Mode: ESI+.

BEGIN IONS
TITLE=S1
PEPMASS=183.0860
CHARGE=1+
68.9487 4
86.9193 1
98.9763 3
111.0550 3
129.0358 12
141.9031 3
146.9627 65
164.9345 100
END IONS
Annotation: Best ion formula, uncertain: C6H15O6+. Some main peaks are unassigned, so the spectrum may be mixed. RT 907 s. CE 35.

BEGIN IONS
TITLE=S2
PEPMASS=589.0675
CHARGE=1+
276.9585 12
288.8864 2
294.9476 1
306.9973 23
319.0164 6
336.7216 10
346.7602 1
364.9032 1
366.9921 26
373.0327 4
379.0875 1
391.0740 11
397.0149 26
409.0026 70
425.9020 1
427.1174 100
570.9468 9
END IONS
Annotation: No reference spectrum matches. Tentative formulas, best first: C14H27N2O19P2+ (score 0.36, explains 83%). RT 909 s. CE 35.

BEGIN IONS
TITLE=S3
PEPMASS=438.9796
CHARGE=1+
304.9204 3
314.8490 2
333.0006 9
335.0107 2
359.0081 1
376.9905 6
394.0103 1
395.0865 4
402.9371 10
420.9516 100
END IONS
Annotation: Reads as inorganic or metal-containing ion. This scan alone may not settle the call. RT 920 s. CE 35.

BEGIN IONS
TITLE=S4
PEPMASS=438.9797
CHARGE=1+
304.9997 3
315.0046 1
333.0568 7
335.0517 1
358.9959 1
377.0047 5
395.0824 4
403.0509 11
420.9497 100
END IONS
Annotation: Reads as inorganic or metal-containing ion. This scan alone may not settle the call. RT 922 s. CE 35.

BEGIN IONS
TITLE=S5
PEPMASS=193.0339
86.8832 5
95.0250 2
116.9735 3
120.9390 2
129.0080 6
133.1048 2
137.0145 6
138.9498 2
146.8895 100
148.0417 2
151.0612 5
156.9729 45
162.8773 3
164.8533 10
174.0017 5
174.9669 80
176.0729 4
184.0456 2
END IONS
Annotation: Reads as inorganic or metal-containing ion. The spectrum may be mixed. RT 934 s. CE 35.

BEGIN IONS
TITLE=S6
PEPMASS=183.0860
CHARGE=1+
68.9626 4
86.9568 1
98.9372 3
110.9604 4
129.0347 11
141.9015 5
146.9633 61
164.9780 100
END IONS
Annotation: Reads as inorganic or metal-containing ion. This scan alone may not settle the call. The spectrum may be mixed. RT 953 s. CE 35.

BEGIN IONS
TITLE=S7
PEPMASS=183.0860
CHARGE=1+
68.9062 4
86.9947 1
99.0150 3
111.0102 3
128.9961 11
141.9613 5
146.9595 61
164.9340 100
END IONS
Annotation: Reads as inorganic or metal-containing ion. This scan alone may not settle the call. The spectrum may be mixed. RT 955 s. CE 35.

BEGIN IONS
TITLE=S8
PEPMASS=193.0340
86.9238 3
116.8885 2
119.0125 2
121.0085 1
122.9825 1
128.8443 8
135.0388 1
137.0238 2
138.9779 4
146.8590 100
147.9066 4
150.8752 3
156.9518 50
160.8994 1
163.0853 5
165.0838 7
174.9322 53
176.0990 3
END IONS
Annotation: Reads as inorganic or metal-containing ion. The spectrum may be mixed. RT 959 s. CE 35.

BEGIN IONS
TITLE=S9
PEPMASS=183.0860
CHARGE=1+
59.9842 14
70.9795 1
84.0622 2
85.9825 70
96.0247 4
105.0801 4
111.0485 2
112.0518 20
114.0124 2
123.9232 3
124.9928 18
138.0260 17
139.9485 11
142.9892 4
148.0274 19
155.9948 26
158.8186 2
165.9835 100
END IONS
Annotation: Reads as inorganic or metal-containing ion. This scan alone may not settle the call. The spectrum may be mixed. RT 966 s. CE 35.

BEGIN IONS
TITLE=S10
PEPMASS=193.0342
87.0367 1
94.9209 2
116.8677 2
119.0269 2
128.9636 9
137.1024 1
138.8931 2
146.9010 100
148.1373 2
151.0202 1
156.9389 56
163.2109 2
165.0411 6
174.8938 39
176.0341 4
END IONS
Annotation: Reads as inorganic or metal-containing ion. The spectrum may be mixed. RT 975 s. CE 35.

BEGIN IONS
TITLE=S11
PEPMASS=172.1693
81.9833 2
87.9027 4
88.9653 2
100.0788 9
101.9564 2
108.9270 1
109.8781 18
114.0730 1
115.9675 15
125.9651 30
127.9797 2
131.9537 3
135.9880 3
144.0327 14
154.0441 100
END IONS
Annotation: Best ion formula, uncertain: C10H22NO+. This scan alone may not settle the call. Some main peaks are unassigned, so the spectrum may be mixed. RT 982 s. CE 35.

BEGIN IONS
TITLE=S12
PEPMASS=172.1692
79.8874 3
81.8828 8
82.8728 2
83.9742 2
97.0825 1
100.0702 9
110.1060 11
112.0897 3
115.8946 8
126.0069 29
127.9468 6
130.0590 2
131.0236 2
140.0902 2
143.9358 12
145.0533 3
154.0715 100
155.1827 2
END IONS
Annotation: Best ion formula, uncertain: C10H22NO+. Some main peaks are unassigned, so the spectrum may be mixed. RT 990 s. CE 35.

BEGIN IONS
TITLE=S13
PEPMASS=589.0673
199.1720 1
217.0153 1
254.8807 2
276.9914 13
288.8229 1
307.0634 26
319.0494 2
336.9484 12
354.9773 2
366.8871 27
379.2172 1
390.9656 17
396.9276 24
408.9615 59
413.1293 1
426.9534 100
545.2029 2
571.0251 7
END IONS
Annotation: Reads as inorganic or metal-containing ion. RT 991 s. CE 35.

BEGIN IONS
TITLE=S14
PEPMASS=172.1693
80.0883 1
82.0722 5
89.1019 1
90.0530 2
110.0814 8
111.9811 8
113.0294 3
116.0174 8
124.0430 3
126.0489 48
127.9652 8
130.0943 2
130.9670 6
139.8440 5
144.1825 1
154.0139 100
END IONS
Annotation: Best ion formula, uncertain: C10H22NO+. Some main peaks are unassigned, so the spectrum may be mixed. RT 993 s. CE 35.

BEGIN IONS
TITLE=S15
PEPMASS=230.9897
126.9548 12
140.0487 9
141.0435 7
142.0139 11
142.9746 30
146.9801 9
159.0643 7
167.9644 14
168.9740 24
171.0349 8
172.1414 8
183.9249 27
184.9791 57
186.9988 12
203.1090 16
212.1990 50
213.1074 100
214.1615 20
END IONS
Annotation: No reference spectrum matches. No formula scored well. Losses from the precursor: CO2 to 186.9988. RT 1007 s. CE 35.

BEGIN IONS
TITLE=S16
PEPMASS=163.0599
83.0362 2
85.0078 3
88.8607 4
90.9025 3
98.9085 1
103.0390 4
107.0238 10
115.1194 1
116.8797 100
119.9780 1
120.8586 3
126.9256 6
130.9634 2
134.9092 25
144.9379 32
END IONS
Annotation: Best ion formula, uncertain: C6H11O5+. Some main peaks are unassigned, so the spectrum may be mixed. RT 1007 s. CE 35.

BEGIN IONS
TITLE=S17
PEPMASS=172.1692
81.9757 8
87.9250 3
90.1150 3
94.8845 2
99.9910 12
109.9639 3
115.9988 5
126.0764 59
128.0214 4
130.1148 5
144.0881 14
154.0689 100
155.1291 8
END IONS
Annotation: Best ion formula, uncertain: C10H22NO+. Some main peaks are unassigned, so the spectrum may be mixed. The spectrum may be mixed. RT 1016 s. CE 35.

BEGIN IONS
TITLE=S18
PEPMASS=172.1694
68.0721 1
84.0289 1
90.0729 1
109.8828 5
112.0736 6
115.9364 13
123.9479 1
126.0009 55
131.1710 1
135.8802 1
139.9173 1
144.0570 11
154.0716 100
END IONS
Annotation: Best ion formula, uncertain: C10H22NO+. Some main peaks are unassigned, so the spectrum may be mixed. The spectrum may be mixed. RT 1017 s. CE 35.

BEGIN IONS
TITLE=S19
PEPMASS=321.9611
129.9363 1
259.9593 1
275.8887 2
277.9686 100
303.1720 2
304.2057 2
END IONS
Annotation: Reads as inorganic or metal-containing ion. RT 1032 s. CE 35.

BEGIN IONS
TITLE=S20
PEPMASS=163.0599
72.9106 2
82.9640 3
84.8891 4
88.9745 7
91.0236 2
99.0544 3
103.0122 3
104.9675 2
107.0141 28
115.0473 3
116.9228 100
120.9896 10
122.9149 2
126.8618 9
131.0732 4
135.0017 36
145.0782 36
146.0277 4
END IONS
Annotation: Best ion formula, uncertain: C6H11O5+. Another ion of the same compound would help confirm this. Some main peaks are unassigned, so the spectrum may be mixed. RT 1040 s. CE 35.

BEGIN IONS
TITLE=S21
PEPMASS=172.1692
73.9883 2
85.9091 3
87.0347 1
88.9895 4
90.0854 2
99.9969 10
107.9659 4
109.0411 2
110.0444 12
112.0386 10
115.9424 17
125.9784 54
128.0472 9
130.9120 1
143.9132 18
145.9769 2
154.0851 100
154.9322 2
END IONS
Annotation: Best ion formula, uncertain: C10H22NO+. Some main peaks are unassigned, so the spectrum may be mixed. RT 1042 s. CE 35.

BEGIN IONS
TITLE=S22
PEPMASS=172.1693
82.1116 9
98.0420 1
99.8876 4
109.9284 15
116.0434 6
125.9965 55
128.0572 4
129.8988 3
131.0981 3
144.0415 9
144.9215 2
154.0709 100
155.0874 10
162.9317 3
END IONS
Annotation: Best ion formula, uncertain: C10H22NO+. Some main peaks are unassigned, so the spectrum may be mixed. The spectrum may be mixed. RT 1045 s. CE 35.

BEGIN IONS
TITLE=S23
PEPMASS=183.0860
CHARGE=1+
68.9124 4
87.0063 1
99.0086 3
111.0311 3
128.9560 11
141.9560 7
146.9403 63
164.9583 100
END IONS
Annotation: Best ion formula, uncertain: C6H15O6+. Some main peaks are unassigned, so the spectrum may be mixed. RT 1054 s. CE 35.

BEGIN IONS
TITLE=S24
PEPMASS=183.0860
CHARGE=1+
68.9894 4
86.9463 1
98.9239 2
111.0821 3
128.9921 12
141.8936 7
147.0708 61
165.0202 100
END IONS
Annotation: Best ion formula, uncertain: C6H15O6+. Some main peaks are unassigned, so the spectrum may be mixed. The spectrum may be mixed. RT 1056 s. CE 35.

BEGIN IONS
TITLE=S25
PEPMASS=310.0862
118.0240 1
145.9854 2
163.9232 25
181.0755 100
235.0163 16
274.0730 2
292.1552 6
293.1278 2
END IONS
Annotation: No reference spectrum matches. Tentative formulas, best first: C13H16N3O4S+ (score 0.13, explains 56%). RT 1058 s. CE 35.

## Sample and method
Listed for the study as a whole: Petroselinum crispum, blank sample
MS platform: LTQ-FT (Thermo Fisher Scientific)
Sample: tissue: shoot; organism: Petroselinum crispum; cultivar: Paramount; treatment: greenhouse grown, 34S labeled
Dataset: LC-MS analysis of parsley
